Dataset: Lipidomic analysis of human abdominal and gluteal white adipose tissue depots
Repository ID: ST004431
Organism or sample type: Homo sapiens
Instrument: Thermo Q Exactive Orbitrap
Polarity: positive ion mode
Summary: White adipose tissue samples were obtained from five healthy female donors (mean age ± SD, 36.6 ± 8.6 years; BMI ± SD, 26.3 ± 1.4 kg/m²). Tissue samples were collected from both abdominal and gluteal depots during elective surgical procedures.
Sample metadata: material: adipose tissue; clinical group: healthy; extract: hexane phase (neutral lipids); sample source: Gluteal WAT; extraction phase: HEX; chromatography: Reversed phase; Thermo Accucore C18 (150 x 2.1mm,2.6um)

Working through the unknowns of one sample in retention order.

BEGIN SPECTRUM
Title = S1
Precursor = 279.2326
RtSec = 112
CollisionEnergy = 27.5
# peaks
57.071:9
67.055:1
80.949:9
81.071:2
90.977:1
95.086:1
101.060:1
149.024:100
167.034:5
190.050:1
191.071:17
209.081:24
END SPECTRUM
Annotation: The ion is C18H31O2+. This scan alone may not settle the call. Some main peaks are unassigned, so the spectrum may be mixed. The spectrum may be mixed.

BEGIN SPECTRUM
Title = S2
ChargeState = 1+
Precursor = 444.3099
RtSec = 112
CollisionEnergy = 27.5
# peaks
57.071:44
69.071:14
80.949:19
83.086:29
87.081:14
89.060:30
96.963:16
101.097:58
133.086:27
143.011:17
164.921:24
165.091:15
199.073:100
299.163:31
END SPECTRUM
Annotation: Low-mass fragments fit 133.086 C6H13O3+, 101.097 C6H13O+, 89.060 C4H9O2+, 87.081 C5H11O+, 83.086 C6H11+, 69.071 C5H9+, 57.071 C4H9+.

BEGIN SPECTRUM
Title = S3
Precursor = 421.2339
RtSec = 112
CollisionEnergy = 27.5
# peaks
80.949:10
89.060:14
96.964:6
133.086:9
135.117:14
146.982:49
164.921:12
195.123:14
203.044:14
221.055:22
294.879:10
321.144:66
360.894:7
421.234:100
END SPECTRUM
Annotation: [M+Na]+ of C18H39O7P; best candidate, uncertain: Tri(butoxyethyl)phosphate, CCCCOCCOP(=O)(OCCOCCCC)OCCOCCCC. Likely class: Organic phosphoric acids and derivatives. (p = 0.58).
Structure candidates for C18H39O7P [M+Na]+, most likely first: Tri(butoxyethyl)phosphate, CCCCOCCOP(=O)(OCCOCCCC)OCCOCCCC 0.64; other 0.36
Fragment ions: 89.060 C4H9O2+; 133.086 C6H13O3+; 146.982 C2H5NaO4P+; 221.055 C6H15NaO5P+; 321.144 C12H27NaO6P+ loss of C6H12O; 421.234 C18H39NaO7P+ (precursor)

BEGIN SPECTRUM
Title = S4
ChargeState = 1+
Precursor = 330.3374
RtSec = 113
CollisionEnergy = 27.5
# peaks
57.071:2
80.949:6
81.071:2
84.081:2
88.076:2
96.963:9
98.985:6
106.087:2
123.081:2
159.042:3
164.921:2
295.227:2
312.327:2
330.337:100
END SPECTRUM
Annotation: The ion is C20H44NO2+.

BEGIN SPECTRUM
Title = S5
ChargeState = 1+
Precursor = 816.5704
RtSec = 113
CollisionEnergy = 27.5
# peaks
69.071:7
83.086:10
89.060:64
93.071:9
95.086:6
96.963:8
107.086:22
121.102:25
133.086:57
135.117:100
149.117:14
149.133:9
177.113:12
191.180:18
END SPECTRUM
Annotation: Best ion formula, uncertain: C40H82NO15+. This spectrum alone may not be enough to confirm it. (p = 0.83).
Structure candidates for C40H78O15 [M+NH4]+, most likely first: CCCCCCCC(=O)OCCOCCOCCOCCOCCOCCOCCOCCOCCOCCOCCOCCOC(=O)CCCCCCC 0.31; CCCCCCCCCC(=O)OCCOCCOCCOCCOCCOCCOCCOCCOCCOCCOCCOCCOC(=O)CCCCC 0.08; CCCCC(CC)C(=O)OCCOCCOCCOCCOCCOCCOCCOCCOCCOCCOCCOCCOC(=O)C(CC)CCCC 0.08; CCCCCCCC(=O)OCCOCCOCCOCCOCCOCCOCCOCCOCCOCCOCCOCCOC(=O)C(CC)CCCC 0.06; other 0.47
Fragment ions: 69.071 C5H9+; 83.086 C6H11+; 89.060 C4H9O2+; 93.071 C7H9+; 95.086 C7H11+; 107.086 C8H11+; 133.086 C6H13O3+; 177.113 C8H17O4+; 191.180 C14H23+

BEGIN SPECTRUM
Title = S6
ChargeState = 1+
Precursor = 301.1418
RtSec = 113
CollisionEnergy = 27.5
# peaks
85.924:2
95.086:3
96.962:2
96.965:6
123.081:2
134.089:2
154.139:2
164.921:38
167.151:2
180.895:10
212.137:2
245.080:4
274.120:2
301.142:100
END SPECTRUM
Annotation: The ion is C16H22NaO4+. Another ion of the same compound would help confirm this.

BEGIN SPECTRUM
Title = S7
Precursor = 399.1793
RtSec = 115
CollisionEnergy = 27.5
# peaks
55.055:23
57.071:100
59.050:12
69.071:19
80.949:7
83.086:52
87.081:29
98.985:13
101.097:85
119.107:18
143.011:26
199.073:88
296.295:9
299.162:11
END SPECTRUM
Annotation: [M+K]+ of C18H32O7; best candidate, uncertain: Tributyl citrate, CCCCOC(=O)CC(O)(CC(=O)OCCCC)C(=O)OCCCC. Another ion of the same compound would help confirm this. (p = 0.65) The spectrum may be mixed.
Fragment ions: 55.055 C4H7+; 57.071 C4H9+; 59.050 C3H7O+; 69.071 C5H9+; 83.086 C6H11+; 87.081 C5H11O+; 98.985 C2H4KO2+; 101.097 C6H13O+; 119.107 C6H15O2+; 143.011 C4H8KO3+; 199.073 C8H16KO3+

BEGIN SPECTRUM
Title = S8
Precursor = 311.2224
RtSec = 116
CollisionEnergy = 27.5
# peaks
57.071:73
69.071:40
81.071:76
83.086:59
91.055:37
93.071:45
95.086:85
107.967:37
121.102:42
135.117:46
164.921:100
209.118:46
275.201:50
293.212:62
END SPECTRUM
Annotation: The ion is C18H31O4+. (p = 1.00).
Fragment ions: 57.071 C4H9+; 69.071 C5H9+; 81.071 C6H9+; 83.086 C6H11+; 91.055 C7H7+; 93.071 C7H9+; 95.086 C7H11+; 209.118 C12H17O3+ loss of C6H14O; 275.201 C18H27O2+ loss of 2 H2O; 293.212 C18H29O3+ loss of H2O

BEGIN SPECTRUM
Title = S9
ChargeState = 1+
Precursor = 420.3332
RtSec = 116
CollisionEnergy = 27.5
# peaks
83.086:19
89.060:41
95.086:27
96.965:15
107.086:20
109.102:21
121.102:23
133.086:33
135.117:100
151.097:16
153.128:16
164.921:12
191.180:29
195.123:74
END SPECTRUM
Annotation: Likely formula C22H42O6 ([M+NH4]+, ion C22H46NO6+). This scan alone may not settle the call. (p = 0.85).
Fragment ions: 83.086 C6H11+; 95.086 C7H11+; 107.086 C8H11+; 109.102 C8H13+; 151.097 C6H15O4+; 153.128 C10H17O+; 191.180 C14H23+; 195.123 C8H19O5+

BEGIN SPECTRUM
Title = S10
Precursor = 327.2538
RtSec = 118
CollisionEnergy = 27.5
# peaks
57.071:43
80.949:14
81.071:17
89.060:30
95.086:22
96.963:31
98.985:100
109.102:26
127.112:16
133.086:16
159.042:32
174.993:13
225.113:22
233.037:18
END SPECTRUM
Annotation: Best ion formula, uncertain: C19H35O4+. Possibly formed in the source. The spectrum may be mixed.

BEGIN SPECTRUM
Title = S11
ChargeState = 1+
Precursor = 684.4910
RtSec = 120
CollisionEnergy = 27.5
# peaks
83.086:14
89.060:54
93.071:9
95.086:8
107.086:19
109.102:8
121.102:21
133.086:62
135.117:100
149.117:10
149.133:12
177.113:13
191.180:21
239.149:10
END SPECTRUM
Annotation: Likely formula C34H66O12 ([M+NH4]+, ion C34H70NO12+). (p = 0.70).
Structure candidates for C34H66O12 [M+NH4]+, most likely first: CC(C)CC(C)(C#CC(C)(CC(C)C)OCCOCCOCCOCCOCCO)OCCOCCOCCOCCOCCO 0.35; other 0.65
Fragment ions: 83.086 C6H11+; 89.060 C4H9O2+; 93.071 C7H9+; 95.086 C7H11+; 107.086 C8H11+; 109.102 C8H13+; 133.086 C6H13O3+; 177.113 C8H17O4+; 191.180 C14H23+; 239.149 C10H23O6+

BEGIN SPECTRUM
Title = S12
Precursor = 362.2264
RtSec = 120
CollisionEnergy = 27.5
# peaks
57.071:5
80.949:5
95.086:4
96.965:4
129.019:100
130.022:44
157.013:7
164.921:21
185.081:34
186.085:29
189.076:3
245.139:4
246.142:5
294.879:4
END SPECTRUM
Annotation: [M+H]+ of C18H32O7, probably Tributyl citrate, CCCCOC(=O)CC(O)(CC(=O)OCCCC)C(=O)OCCCC. Likely class: Carboxylic acids and derivatives. The selected precursor is its M+1 isotope peak. (p = 0.77)

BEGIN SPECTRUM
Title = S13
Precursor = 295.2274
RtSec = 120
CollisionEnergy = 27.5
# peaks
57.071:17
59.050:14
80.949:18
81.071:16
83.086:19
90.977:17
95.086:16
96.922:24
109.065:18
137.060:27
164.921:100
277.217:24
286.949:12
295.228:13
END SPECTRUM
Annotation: Likely formula C18H30O3 ([M+H]+, ion C18H31O3+).

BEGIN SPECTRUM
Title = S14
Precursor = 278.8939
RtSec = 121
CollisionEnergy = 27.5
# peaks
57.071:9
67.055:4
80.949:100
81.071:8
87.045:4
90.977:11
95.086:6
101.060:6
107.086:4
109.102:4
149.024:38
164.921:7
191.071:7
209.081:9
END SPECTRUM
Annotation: Low-mass fragments fit 57.071 C4H9+. The spectrum may be mixed.

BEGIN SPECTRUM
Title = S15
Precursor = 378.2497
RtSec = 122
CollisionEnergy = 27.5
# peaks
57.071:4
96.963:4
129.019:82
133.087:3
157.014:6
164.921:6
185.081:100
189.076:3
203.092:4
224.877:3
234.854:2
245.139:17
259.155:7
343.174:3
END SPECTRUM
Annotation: [M+NH4]+ of C18H32O7, probably Tributyl citrate, CCCCOC(=O)CC(O)(CC(=O)OCCCC)C(=O)OCCCC. Likely class: Carboxylic acids and derivatives. (p = 0.72).
Structure candidates for C18H32O7 [M+NH4]+, most likely first: Tributyl citrate, CCCCOC(=O)CC(O)(CC(=O)OCCCC)C(=O)OCCCC 0.72; tris(2-methylpropyl) 2-hydroxypropane-1,2,3-tricarboxylate, CC(C)COC(=O)CC(O)(CC(=O)OCC(C)C)C(=O)OCC(C)C 0.05; dibutyl 2-(1-butylperoxyethenyl)-2-hydroxybutanedioate, C=C(OOCCCC)C(O)(CC(=O)OCCCC)C(=O)OCCCC 0.03; other 0.20
Fragment ions: 129.019 C5H5O4+; 157.014 C6H5O5+; 185.081 C9H13O4+ loss of C9H23NO3; 203.092 C9H15O5+ loss of C9H21NO2; 245.139 C12H21O5+ loss of C6H15NO2; 259.155 C13H23O5+ loss of C5H13NO2

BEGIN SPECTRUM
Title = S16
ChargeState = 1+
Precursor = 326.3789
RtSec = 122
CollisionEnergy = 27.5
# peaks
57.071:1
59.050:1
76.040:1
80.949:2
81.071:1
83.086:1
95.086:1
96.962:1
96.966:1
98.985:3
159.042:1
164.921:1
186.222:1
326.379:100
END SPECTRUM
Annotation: Best ion formula, uncertain: C22H48N+.

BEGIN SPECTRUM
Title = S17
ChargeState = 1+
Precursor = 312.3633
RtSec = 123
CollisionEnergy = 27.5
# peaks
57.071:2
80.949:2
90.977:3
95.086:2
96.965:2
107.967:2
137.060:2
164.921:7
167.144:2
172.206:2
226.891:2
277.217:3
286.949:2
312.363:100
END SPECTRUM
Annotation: Low-mass fragments fit 172.206 C11H26N+, 95.086 C7H11+, 57.071 C4H9+. The spectrum may be mixed.

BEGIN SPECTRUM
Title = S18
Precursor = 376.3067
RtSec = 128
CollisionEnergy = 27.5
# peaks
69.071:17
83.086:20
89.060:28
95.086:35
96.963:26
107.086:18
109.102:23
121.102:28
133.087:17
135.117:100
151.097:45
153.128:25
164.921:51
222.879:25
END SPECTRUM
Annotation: Best ion formula, uncertain: C20H42NO5+. (p = 0.67).
Fragment ions: 69.071 C5H9+; 83.086 C6H11+; 95.086 C7H11+; 107.086 C8H11+; 109.102 C8H13+; 151.097 C6H15O4+; 153.128 C10H17O+

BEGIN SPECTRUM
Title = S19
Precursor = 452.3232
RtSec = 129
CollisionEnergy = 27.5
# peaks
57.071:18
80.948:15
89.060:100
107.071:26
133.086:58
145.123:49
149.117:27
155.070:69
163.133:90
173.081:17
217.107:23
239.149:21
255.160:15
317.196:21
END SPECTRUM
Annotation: [M+NH4]+ of C22H42O8, probably Bis[2-(2-butoxyethoxy)ethyl] hexandioate, CCCCOCCOCCOC(=O)CCCCC(=O)OCCOCCOCCCC. (p = 0.72).
Structure candidates for C22H42O8 [M+NH4]+, most likely first: Bis[2-(2-butoxyethoxy)ethyl] hexandioate, CCCCOCCOCCOC(=O)CCCCC(=O)OCCOCCOCCCC 0.72; other 0.28
Fragment ions: 57.071 C4H9+; 89.060 C4H9O2+; 107.071 C4H11O3+; 133.086 C6H13O3+; 145.123 C8H17O2+; 155.070 C8H11O3+; 163.133 C8H19O3+; 173.081 C8H13O4+; 217.107 C10H17O5+; 239.149 C10H23O6+

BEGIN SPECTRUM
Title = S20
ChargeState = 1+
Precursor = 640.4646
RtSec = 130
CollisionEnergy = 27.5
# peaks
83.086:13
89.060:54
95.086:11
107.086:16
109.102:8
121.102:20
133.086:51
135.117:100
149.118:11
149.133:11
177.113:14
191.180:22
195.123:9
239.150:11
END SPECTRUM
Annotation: Best ion formula, uncertain: C32H66NO11+. This spectrum alone may not be enough to confirm it. (p = 0.79).
Fragment ions: 83.086 C6H11+; 89.060 C4H9O2+; 95.086 C7H11+; 107.086 C8H11+; 109.102 C8H13+; 133.086 C6H13O3+; 177.113 C8H17O4+; 191.180 C14H23+; 195.123 C8H19O5+; 239.150 C10H23O6+

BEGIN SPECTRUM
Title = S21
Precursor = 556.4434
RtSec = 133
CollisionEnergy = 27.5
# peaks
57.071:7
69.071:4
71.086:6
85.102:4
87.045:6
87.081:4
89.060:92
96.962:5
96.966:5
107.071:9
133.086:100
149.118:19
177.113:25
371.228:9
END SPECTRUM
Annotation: Tentatively Octaethylene glycol monododecyl ether, CCCCCCCCCCCCOCCOCCOCCOCCOCCOCCOCCOCCO or a related isomer (C28H58O9, [M+NH4]+). Likely class: Organooxygen compounds. (p = 0.69).
Structure candidates for C28H58O9 [M+NH4]+, most likely first: Octaethylene glycol monododecyl ether, CCCCCCCCCCCCOCCOCCOCCOCCOCCOCCOCCOCCO 0.69; other 0.31
Fragment ions: 57.071 C4H9+; 71.086 C5H11+; 85.102 C6H13+; 87.045 C4H7O2+; 87.081 C5H11O+; 89.060 C4H9O2+; 107.071 C4H11O3+; 133.086 C6H13O3+; 177.113 C8H17O4+; 371.228 C16H35O9+ loss of C12H27N

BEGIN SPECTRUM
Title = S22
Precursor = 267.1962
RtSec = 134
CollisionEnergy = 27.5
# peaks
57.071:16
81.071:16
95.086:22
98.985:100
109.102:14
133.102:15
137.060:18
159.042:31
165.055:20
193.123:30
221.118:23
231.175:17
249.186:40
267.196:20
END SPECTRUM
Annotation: The ion is C16H27O3+. (p = 0.96).
Fragment ions: 57.071 C4H9+; 81.071 C6H9+ loss of C10H18O3; 95.086 C7H11+ loss of C9H16O3; 109.102 C8H13+ loss of C8H14O3; 133.102 C10H13+ loss of C6H14O3; 137.060 C8H9O2+ loss of C8H18O; 193.123 C12H17O2+ loss of C4H10O; 231.175 C16H23O+ loss of 2 H2O; 249.186 C16H25O2+ loss of H2O; 267.196 C16H27O3+ (precursor)

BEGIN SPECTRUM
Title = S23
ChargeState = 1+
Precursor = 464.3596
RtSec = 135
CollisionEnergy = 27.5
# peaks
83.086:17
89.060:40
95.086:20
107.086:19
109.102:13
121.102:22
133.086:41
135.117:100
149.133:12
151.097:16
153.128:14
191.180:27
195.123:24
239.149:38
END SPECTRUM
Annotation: Best ion formula, uncertain: C24H50NO7+. This spectrum alone may not be enough to confirm it. (p = 0.81).
Structure candidates for C24H46O7 [M+NH4]+, most likely first: Tetraethylene glycol di(2-ethylhexanoate), CCCCC(CC)C(=O)OCCOCCOCCOCCOC(=O)C(CC)CCCC 0.48; 2-[2-[2-(2-octanoyloxyethoxy)ethoxy]ethoxy]ethyl octanoate, CCCCCCCC(=O)OCCOCCOCCOCCOC(=O)CCCCCCC 0.03; other 0.49
Fragment ions: 83.086 C6H11+; 95.086 C7H11+; 107.086 C8H11+; 109.102 C8H13+; 151.097 C6H15O4+; 153.128 C10H17O+; 191.180 C14H23+; 195.123 C8H19O5+; 239.149 C10H23O6+

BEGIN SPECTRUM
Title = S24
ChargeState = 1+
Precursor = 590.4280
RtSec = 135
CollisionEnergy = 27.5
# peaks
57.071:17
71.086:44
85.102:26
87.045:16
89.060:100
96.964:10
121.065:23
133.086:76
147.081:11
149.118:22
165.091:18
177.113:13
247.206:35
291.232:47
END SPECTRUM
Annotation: Tentatively CCCCCCCCCc1ccc(OCCOCCOCCOCCOCCOCCOCCOCCO)cc1 or a related isomer (C31H56O9, [M+NH4]+). Likely class: Phenol ethers. (p = 0.53).
Structure candidates for C31H56O9 [M+NH4]+, most likely first: CCCCCCCCCc1ccc(OCCOCCOCCOCCOCCOCCOCCOCCO)cc1 0.42; CCCCCCC(C)(C)c1ccc(OCCOCCOCCOCCOCCOCCOCCOCCO)cc1 0.07; CCC(C)CCC(CC)c1ccc(OCCOCCOCCOCCOCCOCCOCCOCCO)cc1 0.03; other 0.48
Fragment ions: 57.071 C4H9+; 71.086 C5H11+; 85.102 C6H13+; 87.045 C4H7O2+; 121.065 C8H9O+; 147.081 C10H11O+; 165.091 C10H13O2+; 247.206 C17H27O+; 291.232 C19H31O2+

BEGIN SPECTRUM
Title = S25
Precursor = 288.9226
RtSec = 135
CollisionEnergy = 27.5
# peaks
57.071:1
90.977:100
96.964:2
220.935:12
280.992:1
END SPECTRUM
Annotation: Reads as inorganic or metal-containing ion. This scan alone may not settle the call. (p = 0.78)

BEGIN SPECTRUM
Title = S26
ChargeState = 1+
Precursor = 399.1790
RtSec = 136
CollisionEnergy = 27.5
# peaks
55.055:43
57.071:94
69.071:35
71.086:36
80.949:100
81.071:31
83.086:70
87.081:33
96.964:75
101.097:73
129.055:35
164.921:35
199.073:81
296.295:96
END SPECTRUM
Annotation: The ion is C18H32KO7+. Likely class: Carboxylic acids and derivatives. Another ion of the same compound would help confirm this. (p = 0.97).
Fragment ions: 55.055 C4H7+; 57.071 C4H9+; 69.071 C5H9+; 71.086 C5H11+; 81.071 C6H9+; 83.086 C6H11+; 87.081 C5H11O+; 101.097 C6H13O+; 129.055 C6H9O3+; 199.073 C8H16KO3+

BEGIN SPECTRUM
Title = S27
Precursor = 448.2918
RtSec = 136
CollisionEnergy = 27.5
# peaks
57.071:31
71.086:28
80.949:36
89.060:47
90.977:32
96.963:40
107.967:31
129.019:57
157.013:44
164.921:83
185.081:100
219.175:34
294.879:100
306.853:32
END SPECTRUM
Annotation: Best ion formula, uncertain: C22H42NO8+. Some main peaks are unassigned, so the spectrum may be mixed.

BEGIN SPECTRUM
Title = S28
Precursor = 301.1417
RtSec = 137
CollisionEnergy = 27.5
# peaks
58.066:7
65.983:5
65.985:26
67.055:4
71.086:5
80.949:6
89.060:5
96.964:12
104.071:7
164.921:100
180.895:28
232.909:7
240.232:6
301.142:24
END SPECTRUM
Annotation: The ion is C16H22NaO4+. Another ion of the same compound would help confirm this. Some main peaks are unassigned, so the spectrum may be mixed.

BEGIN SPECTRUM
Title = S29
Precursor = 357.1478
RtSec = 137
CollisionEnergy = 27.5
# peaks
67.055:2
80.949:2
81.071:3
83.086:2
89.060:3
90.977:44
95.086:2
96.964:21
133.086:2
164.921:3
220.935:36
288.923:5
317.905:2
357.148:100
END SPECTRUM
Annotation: Low-mass fragments fit 95.086 C7H11+, 89.060 C4H9O2+, 83.086 C6H11+, 81.071 C6H9+, 67.055 C5H7+.
